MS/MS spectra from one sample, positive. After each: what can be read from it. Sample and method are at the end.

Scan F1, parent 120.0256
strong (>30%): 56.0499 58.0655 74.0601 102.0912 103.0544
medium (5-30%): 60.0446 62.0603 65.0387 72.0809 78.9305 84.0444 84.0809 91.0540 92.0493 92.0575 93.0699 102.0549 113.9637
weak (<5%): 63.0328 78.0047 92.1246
No annotation. tR 61 s.

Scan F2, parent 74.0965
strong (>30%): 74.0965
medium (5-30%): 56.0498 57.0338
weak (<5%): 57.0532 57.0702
Best ion formula, uncertain: C4H12N+. tR 60 s.

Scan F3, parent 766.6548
strong (>30%): 57.0702 [C4H9+] 67.0544 [C5H7+] 81.0700 [C6H9+] 95.0856 [C7H11+] 109.1013 [C8H13+] 467.3734 [C28H51O5+] 493.3890 [C30H53O5+] 577.5192 [C37H69O4+]
medium (5-30%): 55.0546 [C4H7+] 57.0337 [C3H5O+] 59.0494 [C3H7O+] 69.0700 [C5H9+] 71.0857 [C5H11+] 79.0543 [C6H7+] 83.0855 [C6H11+] 85.1011 [C6H13+] 86.0963 91.0542 [C7H7+] 93.0699 [C7H9+] 97.1013 [C7H13+] 107.0855 [C8H11+] 121.1014 [C9H13+] 124.9999 135.1169 [C10H15+] 155.1067 [C9H15O2+] 184.0736 [C9H12O4+•]
weak (<5%): 111.0803 [C7H11O+] 173.1176 [C9H17O3+]
Best ion formula, uncertain: C46H88NO7+. tR 50 s.

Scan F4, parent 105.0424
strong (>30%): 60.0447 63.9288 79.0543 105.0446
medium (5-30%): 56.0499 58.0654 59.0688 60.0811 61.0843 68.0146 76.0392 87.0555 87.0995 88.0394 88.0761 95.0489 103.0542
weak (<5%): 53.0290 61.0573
Composition C4H6N2Na+; not identified further. This ion alone may not settle the call. Much of the strong signal is not assigned to this ion. tR 57 s.

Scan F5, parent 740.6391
strong (>30%): 57.0702 [C4H9+] 59.0495 [C3H7O+] 67.0544 [C5H7+] 109.1013 [C8H13+] 467.3731 [C28H51O5+]
medium (5-30%): 55.0546 [C4H7+] 57.0339 [C3H5O+] 69.0701 [C5H9+] 71.0857 [C5H11+] 81.0699 [C6H9+] 83.0856 [C6H11+] 85.1015 [C6H13+] 95.0856 [C7H11+] 117.0910 [C6H13O2+] 155.1065 [C9H15O2+] 551.5037 [C35H67O4+]
weak (<5%): 60.0527 79.0541 87.0441 [C4H7O2+] 91.0544 97.1014 [C7H13+] 99.0804 111.0807 115.0752 [C6H11O2+] 123.1170 173.1171 175.1329 233.1750
Best ion formula, uncertain: C44H86NO7+. tR 45 s.

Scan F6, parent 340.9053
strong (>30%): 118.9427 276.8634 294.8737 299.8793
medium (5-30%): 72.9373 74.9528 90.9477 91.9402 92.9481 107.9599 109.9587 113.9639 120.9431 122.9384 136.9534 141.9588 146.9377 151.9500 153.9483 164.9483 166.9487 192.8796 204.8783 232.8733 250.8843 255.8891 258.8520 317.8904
Reads as inorganic or metal-containing ion. tR 59 s.

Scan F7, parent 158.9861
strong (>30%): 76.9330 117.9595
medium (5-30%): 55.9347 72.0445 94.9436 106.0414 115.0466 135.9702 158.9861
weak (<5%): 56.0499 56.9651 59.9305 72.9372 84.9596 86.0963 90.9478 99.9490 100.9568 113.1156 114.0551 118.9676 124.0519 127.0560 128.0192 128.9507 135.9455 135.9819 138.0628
Reads as chromium adduct ion (CrC3H6N3Na+). tR 59 s.

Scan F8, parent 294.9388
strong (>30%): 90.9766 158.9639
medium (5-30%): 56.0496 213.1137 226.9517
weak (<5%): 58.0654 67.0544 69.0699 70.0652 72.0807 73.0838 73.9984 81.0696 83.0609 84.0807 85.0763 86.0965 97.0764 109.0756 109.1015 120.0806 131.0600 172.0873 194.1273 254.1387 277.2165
Reads as inorganic or metal-containing ion. tR 55 s.

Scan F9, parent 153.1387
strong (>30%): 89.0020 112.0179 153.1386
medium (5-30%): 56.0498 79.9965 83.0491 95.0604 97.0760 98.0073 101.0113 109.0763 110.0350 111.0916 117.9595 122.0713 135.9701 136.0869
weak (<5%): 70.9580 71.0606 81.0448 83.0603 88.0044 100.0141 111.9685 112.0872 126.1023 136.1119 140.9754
Best ion formula, uncertain: C9H17N2+. tR 56 s.

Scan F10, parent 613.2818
strong (>30%): 126.0220 [C2H8NO3S+] 337.2522 462.2676 480.2777 498.2888
medium (5-30%): 70.0652 [C4H8N+] 81.0700 [C6H9+] 86.0965 [C5H12N+] 93.0700 [C7H9+] 95.0857 [C7H11+] 105.0699 [C8H9+] 107.0856 [C8H11+] 119.0860 [C9H11+] 131.0857 [C10H11+] 133.1013 [C10H13+] 157.1011 [C12H13+] 159.1169 [C12H15+] 169.1015 [C13H13+] 185.1329 [C14H17+] 199.1491 [C15H19+] 208.0645 [C7H14NO4S+] 209.1324 211.1490 [C16H19+] 213.1634 [C16H21+] 227.1430 [C16H19O+] 227.1793 [C17H23+] 319.2425 516.2946
Composition C26H49N2O10S2+; not identified further. Class: Steroids and steroid derivatives. tR 56 s.

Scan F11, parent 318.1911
strong (>30%): 113.0597 [C6H9O2+]
medium (5-30%): 56.0498 [C3H6N+] 128.1073 [C7H14NO+] 318.1939 [precursor]
weak (<5%): 57.0452 70.0650 72.0444 73.0761 85.0759 99.9107 111.0918 123.0912 124.0869 156.1022 [C8H14NO2+] 186.8859 314.7181
Best ion formula, uncertain: C15H28NO6+. tR 51 s.

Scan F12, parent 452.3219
strong (>30%): 57.0703 [C4H9+] 89.0597 [C4H9O2+] 145.1224 [C8H17O2+] 155.0705 [C8H11O3+] 163.1330 [C8H19O3+] 317.1961
medium (5-30%): 55.0546 [C4H7+] 107.0704 [C4H11O3+] 111.0441 [C6H7O2+] 149.0228 [C8H5O3+] 157.0859 [C8H13O3+] 173.0810 [C8H13O4+] 217.1075 [C10H17O5+] 255.1591 273.1708 284.0242 310.7289 354.2654 [C20H36NO4+ loss of C2H10O4] 369.2135
weak (<5%): 76.0244 83.0498 [C5H7O+] 91.9703
[M+NH4]+ of C22H42O8; best candidate, uncertain: Bis[2-(2-butoxyethoxy)ethyl] hexandioate, CCCCOCCOCCOC(=O)CCCCC(=O)OCCOCCOCCCC. tR 46 s.
Chance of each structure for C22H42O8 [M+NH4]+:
Bis[2-(2-butoxyethoxy)ethyl] hexandioate, CCCCOCCOCCOC(=O)CCCCC(=O)OCCOCCOCCCC: 70%
bis[2-(2-butoxyethoxy)ethyl] 2-propylpropanedioate, CCCCOCCOCCOC(=O)C(CCC)C(=O)OCCOCCOCCCC: 3%
something else: 27%

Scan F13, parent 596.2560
strong (>30%): 126.0221 [C2H8NO3S+] 337.2530 [C24H33O+] 462.2675
medium (5-30%): 70.0651 [C4H8N+] 81.0699 [C6H9+] 84.0807 [C5H10N+] 86.0964 [C5H12N+] 105.0700 [C8H9+] 107.0857 [C8H11+] 110.0714 119.0854 [C9H11+] 121.1012 [C9H13+] 131.0856 [C10H11+] 133.1017 [C10H13+] 143.0855 [C11H11+] 145.1010 [C11H13+] 157.1012 [C12H13+] 159.1168 [C12H15+] 171.1169 [C13H15+] 183.1172 [C14H15+] 185.1323 [C14H17+] 199.1482 [C15H19+] 208.0641 [C7H14NO4S+] 209.1322 [C16H17+] 227.1430 [C16H19O+] 227.1785 [C17H23+] 319.2416 [C24H31+] 480.2782
Best ion formula, uncertain: C26H46NO10S2+. Class: Steroids and steroid derivatives. tR 62 s.

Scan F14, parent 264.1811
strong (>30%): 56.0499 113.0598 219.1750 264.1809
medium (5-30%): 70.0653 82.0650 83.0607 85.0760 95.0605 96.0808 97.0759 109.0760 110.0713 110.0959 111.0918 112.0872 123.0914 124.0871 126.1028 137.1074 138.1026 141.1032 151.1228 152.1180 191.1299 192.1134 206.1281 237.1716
Low-mass fragments fit 152.1180 C8H14N3+, 151.1228 C9H15N2+, 138.1026 C7H12N3+, 137.1074 C8H13N2+, 126.1028 C6H12N3+, 124.0871 C6H10N3+, 123.0914 C7H11N2+, 112.0872 C5H10N3+, 111.0918 C6H11N2+, 110.0713 C5H8N3+, 109.0760 C6H9N2+, 97.0759 C5H9N2+, 95.0605 C5H7N2+, 85.0760 C4H9N2+, 83.0607 C4H7N2+, 70.0653 C4H8N+, 56.0499 C3H6N+. Often a marker: 70.0653 (proline immonium); isomers are possible. tR 53 s.

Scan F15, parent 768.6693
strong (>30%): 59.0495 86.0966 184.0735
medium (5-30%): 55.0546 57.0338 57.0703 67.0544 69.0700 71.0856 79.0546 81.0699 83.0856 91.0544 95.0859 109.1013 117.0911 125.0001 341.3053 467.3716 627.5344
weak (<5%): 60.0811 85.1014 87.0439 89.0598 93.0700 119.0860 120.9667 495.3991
Low-mass fragments fit 117.0911 C6H13O2+, 109.1013 C8H13+, 95.0859 C7H11+, 91.0544 C7H7+, 86.0966 C5H12N+, 83.0856 C6H11+, 81.0699 C6H9+, 79.0546 C6H7+, 71.0856 C5H11+, 69.0700 C5H9+, 67.0544 C5H7+, 59.0495 C3H7O+, 57.0703 C4H9+, 57.0338 C3H5O+, 55.0546 C4H7+. tR 46 s.

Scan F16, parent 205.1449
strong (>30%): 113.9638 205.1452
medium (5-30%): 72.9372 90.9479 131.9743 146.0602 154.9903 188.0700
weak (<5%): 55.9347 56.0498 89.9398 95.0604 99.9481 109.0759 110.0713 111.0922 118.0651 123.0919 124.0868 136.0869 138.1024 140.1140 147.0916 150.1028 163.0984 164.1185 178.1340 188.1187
Reads as inorganic or metal-containing ion. tR 54 s.

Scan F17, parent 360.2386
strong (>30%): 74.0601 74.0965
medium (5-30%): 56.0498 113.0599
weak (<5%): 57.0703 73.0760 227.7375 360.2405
Formula candidates: C18H34NO6+ 0.87. Under C18H34NO6+: fragment formulas: 113.0599 C6H9O2+, 74.0965 C4H12N+, 74.0601 C3H8NO+, 56.0498 C3H6N+. tR 46 s.

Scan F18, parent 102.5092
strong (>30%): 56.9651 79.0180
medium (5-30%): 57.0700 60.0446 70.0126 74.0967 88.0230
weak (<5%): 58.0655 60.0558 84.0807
Unknown. tR 62 s.

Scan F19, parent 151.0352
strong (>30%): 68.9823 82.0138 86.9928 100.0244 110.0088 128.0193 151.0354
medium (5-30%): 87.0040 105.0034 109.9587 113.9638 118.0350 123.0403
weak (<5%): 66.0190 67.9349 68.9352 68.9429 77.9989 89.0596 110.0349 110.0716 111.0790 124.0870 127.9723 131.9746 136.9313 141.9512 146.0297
Reads as magnesium adduct ion (MgC5H7N2O2+). tR 57 s.

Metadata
Acquired on: Q Exactive
Study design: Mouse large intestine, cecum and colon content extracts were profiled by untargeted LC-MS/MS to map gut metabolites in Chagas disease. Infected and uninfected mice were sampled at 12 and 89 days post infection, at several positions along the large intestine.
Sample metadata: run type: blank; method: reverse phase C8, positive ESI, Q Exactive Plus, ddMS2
Study: Mice GIMap Large-Intestine Positive
Repository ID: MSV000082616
